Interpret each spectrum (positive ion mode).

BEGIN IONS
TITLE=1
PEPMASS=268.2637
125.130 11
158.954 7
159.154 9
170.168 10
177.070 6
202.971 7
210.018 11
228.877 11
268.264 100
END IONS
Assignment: Tentative composition C17H34NO+. This scan alone may not settle the call. Retention 14.4 min.

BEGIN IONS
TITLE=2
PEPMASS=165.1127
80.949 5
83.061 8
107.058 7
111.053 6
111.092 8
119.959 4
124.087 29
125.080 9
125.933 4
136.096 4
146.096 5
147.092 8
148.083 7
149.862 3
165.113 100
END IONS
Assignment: Ion formula C8H13N4+; adduct and structure open. This scan alone may not settle the call. Retention 14.5 min.

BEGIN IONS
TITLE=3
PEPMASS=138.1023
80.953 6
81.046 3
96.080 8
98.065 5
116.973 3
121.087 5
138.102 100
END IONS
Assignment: Likely formula C7H11N3 ([M+H]+, ion C7H12N3+). Retention 14.5 min.

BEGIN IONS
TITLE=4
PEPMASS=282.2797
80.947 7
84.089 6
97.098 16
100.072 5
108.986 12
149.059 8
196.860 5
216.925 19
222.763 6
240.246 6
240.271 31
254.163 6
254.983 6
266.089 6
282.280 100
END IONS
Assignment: Tentative composition C18H36NO+. Retention 14.5 min.

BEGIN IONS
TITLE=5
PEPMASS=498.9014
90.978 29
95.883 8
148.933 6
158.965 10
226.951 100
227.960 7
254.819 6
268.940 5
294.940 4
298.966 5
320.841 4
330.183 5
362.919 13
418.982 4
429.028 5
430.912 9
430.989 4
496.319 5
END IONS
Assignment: Reads as inorganic or metal-containing ion. Retention 14.5 min.

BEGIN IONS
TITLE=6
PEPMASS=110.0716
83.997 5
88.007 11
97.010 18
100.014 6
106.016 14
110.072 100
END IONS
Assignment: Likely formula C5H7N3 ([M+H]+, ion C5H8N3+). Retention 14.5 min.

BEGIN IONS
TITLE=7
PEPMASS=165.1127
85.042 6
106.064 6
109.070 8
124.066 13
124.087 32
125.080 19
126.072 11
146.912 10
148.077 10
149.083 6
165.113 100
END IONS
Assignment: Tentative composition C8H13N4+. This scan alone may not settle the call. Retention 14.5 min.

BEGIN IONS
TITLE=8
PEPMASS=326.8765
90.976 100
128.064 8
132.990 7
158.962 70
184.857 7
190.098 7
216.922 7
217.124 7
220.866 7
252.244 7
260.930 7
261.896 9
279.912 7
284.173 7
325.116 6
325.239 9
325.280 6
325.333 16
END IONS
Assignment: Reads as inorganic or metal-containing ion. This scan alone may not settle the call. Retention 14.5 min.

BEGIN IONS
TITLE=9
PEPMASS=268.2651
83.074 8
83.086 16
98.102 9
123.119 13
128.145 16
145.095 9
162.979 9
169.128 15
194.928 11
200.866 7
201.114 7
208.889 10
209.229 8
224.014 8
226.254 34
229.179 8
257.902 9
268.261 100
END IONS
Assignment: Tentative composition C17H34NO+. This scan alone may not settle the call. Retention 14.5 min.

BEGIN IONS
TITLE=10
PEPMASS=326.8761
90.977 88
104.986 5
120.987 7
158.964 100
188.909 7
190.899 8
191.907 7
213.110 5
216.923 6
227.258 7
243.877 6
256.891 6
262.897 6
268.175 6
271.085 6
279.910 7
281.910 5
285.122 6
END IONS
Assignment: Reads as inorganic or metal-containing ion. This scan alone may not settle the call. Retention 14.5 min.

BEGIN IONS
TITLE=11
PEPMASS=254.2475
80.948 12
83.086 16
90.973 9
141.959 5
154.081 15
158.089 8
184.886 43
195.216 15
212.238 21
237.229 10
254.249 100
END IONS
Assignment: Tentative composition C16H32NO+. This scan alone may not settle the call. Retention 14.5 min.

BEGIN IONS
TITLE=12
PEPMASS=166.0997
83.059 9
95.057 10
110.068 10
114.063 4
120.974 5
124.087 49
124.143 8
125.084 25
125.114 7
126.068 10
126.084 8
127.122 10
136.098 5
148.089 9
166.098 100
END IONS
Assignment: Neutral losses: H2O to 148.089. Retention 14.5 min.

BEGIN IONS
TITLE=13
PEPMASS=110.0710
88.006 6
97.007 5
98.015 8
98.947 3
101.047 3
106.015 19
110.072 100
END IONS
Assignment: Tentative composition C5H8N3+. This scan alone may not settle the call. Retention 14.5 min.

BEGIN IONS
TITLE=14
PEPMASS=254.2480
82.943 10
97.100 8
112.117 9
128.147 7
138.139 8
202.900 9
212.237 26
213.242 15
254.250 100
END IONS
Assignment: Tentative composition C16H32NO+. Retention 14.5 min.

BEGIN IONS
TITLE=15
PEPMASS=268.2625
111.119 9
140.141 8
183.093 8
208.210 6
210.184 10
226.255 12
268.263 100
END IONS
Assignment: Tentative composition C17H34NO+. Retention 14.5 min.

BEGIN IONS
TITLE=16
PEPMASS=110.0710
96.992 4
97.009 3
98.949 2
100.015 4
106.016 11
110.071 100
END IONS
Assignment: Tentative composition C5H8N3+. Retention 14.5 min.

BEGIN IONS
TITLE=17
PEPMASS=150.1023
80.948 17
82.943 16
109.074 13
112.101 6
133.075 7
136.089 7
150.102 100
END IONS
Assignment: Tentative composition C8H12N3+. Retention 14.6 min.

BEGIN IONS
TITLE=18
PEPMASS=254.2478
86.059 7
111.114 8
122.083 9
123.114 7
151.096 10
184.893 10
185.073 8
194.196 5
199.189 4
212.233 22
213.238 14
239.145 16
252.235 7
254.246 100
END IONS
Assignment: Tentative composition C16H32NO+. This scan alone may not settle the call. Retention 14.6 min.

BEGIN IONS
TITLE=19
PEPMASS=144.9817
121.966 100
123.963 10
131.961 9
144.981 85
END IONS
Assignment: Reads as inorganic or metal-containing ion. Retention 14.6 min.

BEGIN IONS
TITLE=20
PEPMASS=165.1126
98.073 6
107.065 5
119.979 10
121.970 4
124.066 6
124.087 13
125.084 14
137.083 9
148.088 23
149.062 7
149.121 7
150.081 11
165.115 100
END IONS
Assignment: Tentative composition C8H13N4+. This scan alone may not settle the call. Retention 14.6 min.

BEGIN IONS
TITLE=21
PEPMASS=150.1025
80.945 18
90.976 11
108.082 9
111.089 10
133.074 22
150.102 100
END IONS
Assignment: Ion formula C8H12N3+; adduct and structure open. This scan alone may not settle the call. Retention 14.6 min.

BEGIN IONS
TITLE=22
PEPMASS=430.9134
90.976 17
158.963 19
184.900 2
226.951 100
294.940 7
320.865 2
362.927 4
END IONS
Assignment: Reads as inorganic or metal-containing ion. Retention 14.6 min.

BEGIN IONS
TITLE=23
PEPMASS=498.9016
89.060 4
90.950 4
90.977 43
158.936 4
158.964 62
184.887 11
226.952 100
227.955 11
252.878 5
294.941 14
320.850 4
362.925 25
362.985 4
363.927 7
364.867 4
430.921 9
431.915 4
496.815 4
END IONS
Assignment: Reads as inorganic or metal-containing ion. Retention 14.6 min.

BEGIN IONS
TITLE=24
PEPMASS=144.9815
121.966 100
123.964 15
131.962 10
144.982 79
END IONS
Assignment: Reads as inorganic or metal-containing ion. Retention 14.6 min.

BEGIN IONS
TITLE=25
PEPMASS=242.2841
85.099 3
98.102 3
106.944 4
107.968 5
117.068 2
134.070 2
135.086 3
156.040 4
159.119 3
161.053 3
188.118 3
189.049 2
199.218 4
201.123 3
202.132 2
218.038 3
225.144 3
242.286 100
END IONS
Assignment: Tentative composition C16H36N+. Retention 14.6 min.

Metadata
Organism: Citrus sinensis
Mass spectrometer: maXis 4G
Preparation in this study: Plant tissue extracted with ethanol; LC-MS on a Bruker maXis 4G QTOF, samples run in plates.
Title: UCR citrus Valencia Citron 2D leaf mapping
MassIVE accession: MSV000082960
